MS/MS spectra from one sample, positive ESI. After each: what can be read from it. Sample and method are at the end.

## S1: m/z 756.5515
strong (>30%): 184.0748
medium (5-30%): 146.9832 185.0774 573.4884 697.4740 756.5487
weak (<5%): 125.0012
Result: Tentative composition C42H79NO8P+. This scan alone may not settle the call. Retention 13.8 min.
Fragment ions: 125.0012 C2H6O4P+; 146.9832 C4H4O4P+; 756.5487 C42H79NO8P+ (precursor)

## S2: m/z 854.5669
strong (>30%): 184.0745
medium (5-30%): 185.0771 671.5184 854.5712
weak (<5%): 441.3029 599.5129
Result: Likely the lipid PC 42:10 (C50H80NO8P, [M+H]+). This scan alone may not settle the call. Retention 10.2 min.

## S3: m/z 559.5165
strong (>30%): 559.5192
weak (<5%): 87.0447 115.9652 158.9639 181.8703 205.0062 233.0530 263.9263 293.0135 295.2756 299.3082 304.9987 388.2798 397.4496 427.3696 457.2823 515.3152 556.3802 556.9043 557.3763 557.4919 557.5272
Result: Ion formula C34H68N2NaO2+; adduct and structure open. This ion alone may not settle the call. Retention 12.6 min.

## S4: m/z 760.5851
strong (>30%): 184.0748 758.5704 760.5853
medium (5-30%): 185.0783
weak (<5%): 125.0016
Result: Likely formula C42H82NO8P ([M+H]+, ion C42H83NO8P+). Likely class: Glycerophospholipids. This scan alone may not settle the call. Retention 8.3 min.
Fragment ions: 125.0016 C2H6O4P+; 760.5853 C42H83NO8P+ (precursor)

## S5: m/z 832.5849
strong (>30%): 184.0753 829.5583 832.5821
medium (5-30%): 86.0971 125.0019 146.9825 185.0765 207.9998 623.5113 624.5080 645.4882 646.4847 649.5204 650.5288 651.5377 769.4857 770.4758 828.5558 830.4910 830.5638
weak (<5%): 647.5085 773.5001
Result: Likely formula C48H82NO8P ([M+H]+, ion C48H83NO8P+). Retention 14.6 min.
Fragment ions: 86.0971 C5H12N+; 125.0019 C2H6O4P+; 207.9998 C5H7NO6P+; 623.5113 C41H67O4+; 645.4882 C36H70O7P+; 646.4847 C35H69NO7P+; 832.5821 C48H83NO8P+ (precursor)

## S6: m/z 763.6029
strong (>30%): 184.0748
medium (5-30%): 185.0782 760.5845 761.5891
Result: No formula scored well. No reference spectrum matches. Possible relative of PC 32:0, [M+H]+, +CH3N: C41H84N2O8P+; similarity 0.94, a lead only. Retention 8.4 min.

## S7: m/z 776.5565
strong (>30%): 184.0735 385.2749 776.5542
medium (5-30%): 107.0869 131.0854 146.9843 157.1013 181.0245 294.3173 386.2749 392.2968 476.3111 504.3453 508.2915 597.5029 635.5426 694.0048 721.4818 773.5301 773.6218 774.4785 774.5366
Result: Tentative composition C45H79NO7P+. Retention 7.9 min.
Fragment ions: 107.0869 C8H11+; 131.0854 C10H11+; 146.9843 C4H4O4P+; 157.1013 C12H13+; 184.0735 C5H15NO4P+; 294.3173 C20H40N+; 476.3111 C24H47NO6P+; 504.3453 C26H51NO6P+; 635.5426 C43H71O3+; 776.5542 C45H79NO7P+ (precursor)

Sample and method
Species: Mus musculus
Mass spectrometer: Bruker impact HD (Q-TOF)
Preparation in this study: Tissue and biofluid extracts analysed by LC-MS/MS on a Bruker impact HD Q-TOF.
Treatment: poly(I:C) (maternal immune stimulation)
Time: embryonic day 17.5
Material: fetal brain
Study: Maternal and fetal metabolites during MIA (mouse) E17.5
Keywords: Microbiome, pregnancy, fetomaternal
MassIVE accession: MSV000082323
